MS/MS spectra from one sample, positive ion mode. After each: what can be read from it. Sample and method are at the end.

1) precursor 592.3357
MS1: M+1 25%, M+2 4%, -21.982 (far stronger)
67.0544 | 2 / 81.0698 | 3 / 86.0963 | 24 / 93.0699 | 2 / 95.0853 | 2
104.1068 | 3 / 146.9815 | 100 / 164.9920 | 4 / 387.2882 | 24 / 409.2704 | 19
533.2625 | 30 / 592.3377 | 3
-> Probably LPC 22:5, C30H52NO7P, as [M+Na]+. It comes off at 324 s. Energy setting: 27.5.
Fragment ions: 592.3377 C30H52NNaO7P+ (precursor) | 533.2625 C27H43NaO7P+ (C3H9N lost) | 146.9815 C2H5NaO4P+ | 86.0963 C5H12N+

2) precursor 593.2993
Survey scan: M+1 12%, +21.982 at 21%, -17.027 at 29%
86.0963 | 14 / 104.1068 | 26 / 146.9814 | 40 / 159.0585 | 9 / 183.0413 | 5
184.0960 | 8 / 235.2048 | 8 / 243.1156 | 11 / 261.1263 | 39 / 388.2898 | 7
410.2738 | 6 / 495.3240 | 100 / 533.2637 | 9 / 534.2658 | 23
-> Mass differences fit H3PO4 to 495.3240. Fragments with one fitting formula: 104.1068 C5H14NO+, 86.0963 C5H12N+. Possible markers: 104.1068 (choline). It comes off at 333 s. Energy setting: 27.5.

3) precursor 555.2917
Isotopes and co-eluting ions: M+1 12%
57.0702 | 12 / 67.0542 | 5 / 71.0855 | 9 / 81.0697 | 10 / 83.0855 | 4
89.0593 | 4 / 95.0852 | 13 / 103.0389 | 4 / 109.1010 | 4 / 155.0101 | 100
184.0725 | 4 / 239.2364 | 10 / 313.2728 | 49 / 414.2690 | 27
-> Probably LPI 16:0, C25H49O12P, as [M+H-H2O]+. It comes off at 336 s. Energy setting: 27.5.
Fragment ions: 313.2728 C19H37O3+ | 239.2364 C16H31O+ | 155.0101 C3H8O5P+ | 109.1010 C8H13+ | 103.0389 C4H7O3+ | 95.0852 C7H11+ | 83.0855 C6H11+ | 81.0697 C6H9+ | 71.0855 C5H11+ | 67.0542 C5H7+ | 57.0702 C4H9+

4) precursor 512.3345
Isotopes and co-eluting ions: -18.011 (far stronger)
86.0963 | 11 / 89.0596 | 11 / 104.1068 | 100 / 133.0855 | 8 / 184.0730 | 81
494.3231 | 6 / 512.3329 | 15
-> A weak lead: LPC 16:0;O, C24H50NO8P, [M+H]+. It comes off at 323 s. Energy setting: 27.5.
Fragment ions: 512.3329 C24H51NO8P+ (precursor) | 494.3231 C24H49NO7P+ (H2O lost) | 133.0855 C6H13O3+ | 104.1068 C5H14NO+ | 89.0596 C4H9O2+ | 86.0963 C5H12N+

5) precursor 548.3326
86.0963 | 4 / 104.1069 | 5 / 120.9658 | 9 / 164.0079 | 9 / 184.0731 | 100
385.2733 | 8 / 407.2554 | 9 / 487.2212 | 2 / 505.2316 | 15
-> Tentative composition C27H51NO8P+. The spectrum may be mixed. It comes off at 334 s. Energy setting: 27.5.
Fragment ions: 407.2554 C20H40O6P+ (C7H11NO2 lost) | 385.2733 C25H37O3+ (C2H14NO5P lost) | 104.1069 C5H14NO+

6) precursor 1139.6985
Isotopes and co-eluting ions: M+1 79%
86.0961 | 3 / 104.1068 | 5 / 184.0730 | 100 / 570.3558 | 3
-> Tentative composition C60H105N2O14P2+. It comes off at 325 s. Energy setting: 27.5.
Fragment ions: 104.1068 C5H14NO+

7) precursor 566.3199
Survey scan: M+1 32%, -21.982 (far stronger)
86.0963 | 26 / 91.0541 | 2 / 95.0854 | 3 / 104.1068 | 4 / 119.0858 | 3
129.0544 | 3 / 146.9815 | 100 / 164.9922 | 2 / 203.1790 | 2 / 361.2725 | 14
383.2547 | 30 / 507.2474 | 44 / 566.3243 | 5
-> Probably LPC 20:4, C28H50NO7P, as [M+Na]+. It comes off at 321 s. Energy setting: 27.5.
Fragment ions: 566.3243 C28H50NNaO7P+ (precursor) | 507.2474 C25H41NaO7P+ (C3H9N lost) | 146.9815 C2H5NaO4P+ | 104.1068 C5H14NO+ | 86.0963 C5H12N+

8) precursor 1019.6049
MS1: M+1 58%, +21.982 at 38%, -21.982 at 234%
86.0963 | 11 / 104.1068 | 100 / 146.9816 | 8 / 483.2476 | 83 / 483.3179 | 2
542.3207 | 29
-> Fragments with one fitting formula: 104.1068 C5H14NO+, 86.0963 C5H12N+. Possible markers: 104.1068 (choline). It comes off at 334 s. Energy setting: 27.5.

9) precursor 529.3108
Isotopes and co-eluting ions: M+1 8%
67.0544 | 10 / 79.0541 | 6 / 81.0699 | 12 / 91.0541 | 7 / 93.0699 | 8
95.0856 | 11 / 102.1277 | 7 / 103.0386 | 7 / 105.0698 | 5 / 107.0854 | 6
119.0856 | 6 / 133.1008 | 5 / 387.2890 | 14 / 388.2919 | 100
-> Composition C27H47NO7P+; not identified further. The selected precursor is its M+1 isotope peak. It comes off at 338 s. Energy setting: 27.5.

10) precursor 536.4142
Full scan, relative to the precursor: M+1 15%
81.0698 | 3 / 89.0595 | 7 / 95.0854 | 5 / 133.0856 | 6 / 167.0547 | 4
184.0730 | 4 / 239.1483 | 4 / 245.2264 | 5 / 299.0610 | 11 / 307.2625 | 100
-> Fragments with one fitting formula: 133.0856 C6H13O3+, 89.0595 C4H9O2+. It comes off at 327 s. Energy setting: 27.5.

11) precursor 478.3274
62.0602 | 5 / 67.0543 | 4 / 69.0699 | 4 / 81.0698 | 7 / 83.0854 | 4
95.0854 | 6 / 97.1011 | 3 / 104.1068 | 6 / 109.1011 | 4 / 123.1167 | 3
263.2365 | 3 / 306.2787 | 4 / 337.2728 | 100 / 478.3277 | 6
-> Fragments with one fitting formula: 104.1068 C5H14NO+, 95.0854 C7H11+, 81.0698 C6H9+, 62.0602 C2H8NO+. Ranked ion formulas (unconfirmed): C26H44N3O5+ (100% of fragment height); C24H49NO6P+ (100% of fragment height). The spectrum may be mixed. It comes off at 340 s. Energy setting: 27.5.

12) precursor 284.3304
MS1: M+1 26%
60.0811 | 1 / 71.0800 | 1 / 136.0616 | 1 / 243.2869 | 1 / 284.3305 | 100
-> Tentative composition C19H42N+. A better scan would help confirm this. It comes off at 338 s. Energy setting: 27.5.

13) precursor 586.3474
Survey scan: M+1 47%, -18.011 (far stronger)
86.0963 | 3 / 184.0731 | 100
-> Probably PC 22:4, C30H52NO8P, as [M+H]+. It comes off at 335 s. Energy setting: 27.5.

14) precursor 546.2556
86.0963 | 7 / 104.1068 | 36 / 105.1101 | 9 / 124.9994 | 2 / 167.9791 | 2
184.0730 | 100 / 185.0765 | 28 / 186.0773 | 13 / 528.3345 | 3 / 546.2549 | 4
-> Fragments with one fitting formula: 104.1068 C5H14NO+, 86.0963 C5H12N+. Possible markers: 104.1068 (choline). The spectrum may be mixed. It comes off at 329 s. Energy setting: 27.5.

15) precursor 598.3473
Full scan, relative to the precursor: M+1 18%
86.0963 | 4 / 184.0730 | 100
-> Tentative composition C31H53NO8P+. Class: Glycerophospholipids. A better scan would help confirm this. It comes off at 335 s. Energy setting: 27.5.

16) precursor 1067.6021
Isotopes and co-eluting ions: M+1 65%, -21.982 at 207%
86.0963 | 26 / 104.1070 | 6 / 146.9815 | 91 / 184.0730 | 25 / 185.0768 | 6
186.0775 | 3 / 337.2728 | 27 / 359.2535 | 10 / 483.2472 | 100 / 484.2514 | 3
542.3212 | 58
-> Fragments with one fitting formula: 104.1070 C5H14NO+, 86.0963 C5H12N+. It comes off at 320 s. Energy setting: 27.5.

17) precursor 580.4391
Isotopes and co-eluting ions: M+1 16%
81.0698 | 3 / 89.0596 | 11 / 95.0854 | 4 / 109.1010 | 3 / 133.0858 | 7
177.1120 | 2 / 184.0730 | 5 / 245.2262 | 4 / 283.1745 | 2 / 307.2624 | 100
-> Ion C30H62NO9+, likely [M+NH4]+ of C30H58O9; structure open. It comes off at 322 s. Energy setting: 27.5.
Fragment ions: 307.2624 C20H35O2+ | 245.2262 C18H29+ | 133.0858 C6H13O3+ | 95.0854 C7H11+ | 89.0596 C4H9O2+
Structure candidates for C30H58O9 [M+NH4]+, most likely first: CCCCCCC(O)CC=CCCCCCCCC(=O)OCCOCCOCCOCCOCCOCCO (in silico) 0.14 | none of these 0.86

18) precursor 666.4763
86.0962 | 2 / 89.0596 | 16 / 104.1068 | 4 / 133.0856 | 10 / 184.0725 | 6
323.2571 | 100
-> Tentative composition C34H68NO11+. It comes off at 323 s. Energy setting: 27.5.
Fragment ions: 323.2571 C20H35O3+ | 133.0856 C6H13O3+ | 89.0596 C4H9O2+
Structure candidates for C34H64O11 [M+NH4]+, most likely first: O=CCCCCCCCC=CCCCCCCCC(=O)OCCOCCOCCOCCOCCOCCOCCOCCO (in silico) 0.07 | CCCCCC1OC1CC=CCCCCCCCC(=O)OCCOCCOCCOCCOCCOCCOCCOCCO (in silico) 0.04 | none of these 0.89

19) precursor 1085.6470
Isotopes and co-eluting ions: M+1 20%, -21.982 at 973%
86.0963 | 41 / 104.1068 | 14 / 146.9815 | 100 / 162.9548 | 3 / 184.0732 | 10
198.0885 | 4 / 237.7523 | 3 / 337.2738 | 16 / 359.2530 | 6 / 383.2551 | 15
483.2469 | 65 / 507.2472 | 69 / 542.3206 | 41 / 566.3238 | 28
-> Fragments with one fitting formula: 104.1068 C5H14NO+, 86.0963 C5H12N+. It comes off at 320 s. Energy setting: 27.5.

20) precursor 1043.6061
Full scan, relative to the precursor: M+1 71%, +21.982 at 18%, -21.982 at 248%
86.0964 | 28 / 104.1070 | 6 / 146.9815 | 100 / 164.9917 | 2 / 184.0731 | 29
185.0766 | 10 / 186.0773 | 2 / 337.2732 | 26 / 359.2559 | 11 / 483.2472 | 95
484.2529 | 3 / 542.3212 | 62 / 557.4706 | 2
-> Fragments with one fitting formula: 104.1070 C5H14NO+, 86.0964 C5H12N+. It comes off at 325 s. Energy setting: 27.5.

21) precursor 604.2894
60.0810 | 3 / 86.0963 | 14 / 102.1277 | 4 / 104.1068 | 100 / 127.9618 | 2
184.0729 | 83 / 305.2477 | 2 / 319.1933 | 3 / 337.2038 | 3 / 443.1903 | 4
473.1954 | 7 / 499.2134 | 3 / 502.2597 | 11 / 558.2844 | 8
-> Fragments with one fitting formula: 104.1068 C5H14NO+, 86.0963 C5H12N+. Possible markers: 104.1068 (choline). It comes off at 337 s. Energy setting: 27.5.

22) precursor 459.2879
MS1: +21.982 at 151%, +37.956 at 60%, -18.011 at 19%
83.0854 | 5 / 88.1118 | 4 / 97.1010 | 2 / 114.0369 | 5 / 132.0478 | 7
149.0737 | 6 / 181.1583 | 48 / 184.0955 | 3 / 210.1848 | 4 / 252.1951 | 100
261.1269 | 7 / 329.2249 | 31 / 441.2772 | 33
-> Mass differences fit H2O to 441.2772. Ranked ion formulas (unconfirmed): C23H43N2O5S+ (95% of fragment height). The first would be C23H42N2O5S as [M+H]+. Under C23H43N2O5S+: peaks explained: 441.2772 C23H41N2O4S+, 329.2249 C17H33N2O2S+, 261.1269 C11H21N2O3S+, 252.1951 C15H26NO2+, 181.1583 C12H21O+, 149.0737 C5H13N2OS+, 132.0478 C5H10NOS+, 114.0369 C5H8NS+, 83.0854 C6H11+. It comes off at 340 s. Energy setting: 27.5.

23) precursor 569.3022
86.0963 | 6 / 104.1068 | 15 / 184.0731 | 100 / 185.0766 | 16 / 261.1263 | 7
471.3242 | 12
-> Fragments with one fitting formula: 104.1068 C5H14NO+, 86.0963 C5H12N+. Possible markers: 104.1068 (choline). The spectrum may be mixed. It comes off at 337 s. Energy setting: 27.5.

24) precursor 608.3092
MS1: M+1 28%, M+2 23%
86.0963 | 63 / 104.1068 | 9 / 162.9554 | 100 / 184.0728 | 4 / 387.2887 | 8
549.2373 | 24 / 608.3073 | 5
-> A weak lead: LPC 22:5, C30H52NO7P, [M+K]+. It comes off at 324 s. Energy setting: 27.5.
Fragment ions: 608.3073 C30H52KNO7P+ (precursor) | 549.2373 C27H43KO7P+ (C3H9N lost) | 387.2887 C25H39O3+ | 162.9554 C2H5KO4P+ | 104.1068 C5H14NO+ | 86.0963 C5H12N+

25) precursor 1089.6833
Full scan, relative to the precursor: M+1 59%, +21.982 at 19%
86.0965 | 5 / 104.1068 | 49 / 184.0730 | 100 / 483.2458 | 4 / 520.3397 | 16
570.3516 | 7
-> Fragments with one fitting formula: 104.1068 C5H14NO+, 86.0965 C5H12N+. Possible markers: 104.1068 (choline). It comes off at 334 s. Energy setting: 27.5.

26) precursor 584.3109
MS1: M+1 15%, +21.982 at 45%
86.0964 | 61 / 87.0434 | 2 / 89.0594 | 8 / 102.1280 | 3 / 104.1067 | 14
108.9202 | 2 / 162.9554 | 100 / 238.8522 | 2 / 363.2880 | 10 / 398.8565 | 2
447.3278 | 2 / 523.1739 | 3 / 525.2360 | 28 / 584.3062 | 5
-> A weak lead: LPC 20:3, C28H52NO7P, [M+K]+. This ion alone may not settle the call. It comes off at 339 s. Energy setting: 27.5.
Fragment ions: 584.3062 C28H52KNO7P+ (precursor) | 525.2360 C25H43KO7P+ (C3H9N lost) | 363.2880 C23H39O3+ | 162.9554 C2H5KO4P+ | 104.1067 C5H14NO+ | 86.0964 C5H12N+

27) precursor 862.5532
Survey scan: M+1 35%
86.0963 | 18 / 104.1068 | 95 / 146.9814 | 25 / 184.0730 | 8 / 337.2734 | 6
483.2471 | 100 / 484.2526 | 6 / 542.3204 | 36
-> Fragments with one fitting formula: 104.1068 C5H14NO+, 86.0963 C5H12N+. Possible markers: 104.1068 (choline). It comes off at 334 s. Energy setting: 27.5.

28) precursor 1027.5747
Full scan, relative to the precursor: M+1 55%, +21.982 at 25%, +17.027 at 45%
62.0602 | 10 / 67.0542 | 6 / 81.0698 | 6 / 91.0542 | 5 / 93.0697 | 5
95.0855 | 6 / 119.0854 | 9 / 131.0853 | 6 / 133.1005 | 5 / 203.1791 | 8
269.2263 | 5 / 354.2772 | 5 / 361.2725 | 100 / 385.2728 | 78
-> Fragments with one fitting formula: 133.1005 C10H13+, 131.0853 C10H11+, 119.0854 C9H11+, 95.0855 C7H11+, 93.0697 C7H9+, 91.0542 C7H7+, 81.0698 C6H9+, 67.0542 C5H7+, 62.0602 C2H8NO+. It comes off at 325 s. Energy setting: 27.5.

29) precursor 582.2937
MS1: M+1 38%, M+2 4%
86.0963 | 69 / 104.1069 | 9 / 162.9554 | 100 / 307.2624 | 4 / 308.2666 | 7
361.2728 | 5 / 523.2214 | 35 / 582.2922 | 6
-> Ion C28H50KNO7P+, likely [M+K]+ of C28H50NO7P; structure open. It comes off at 321 s. Energy setting: 27.5.
Fragment ions: 582.2922 C28H50KNO7P+ (precursor) | 523.2214 C25H41KO7P+ (C3H9N lost) | 361.2728 C23H37O3+ | 307.2624 C20H35O2+ | 162.9554 C2H5KO4P+ | 104.1069 C5H14NO+ | 86.0963 C5H12N+

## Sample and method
Instrument: Thermo Q Exactive Orbitrap
Study design: Heart lipidomics of wild type and CHCHD10 S55L heterozygous knock-in mice fed a control or high fat diet from in utero until 75 days. The study tests how high fat diet alters the heart lipid profile in mutant versus wild type mice.
This injection: method: positive mode; run type: pooled QC; material: Heart; chromatography: Reversed phase; Imtakt Cadenza CD-C18 (150 x 2.1mm, 3um); genotype: WT
Data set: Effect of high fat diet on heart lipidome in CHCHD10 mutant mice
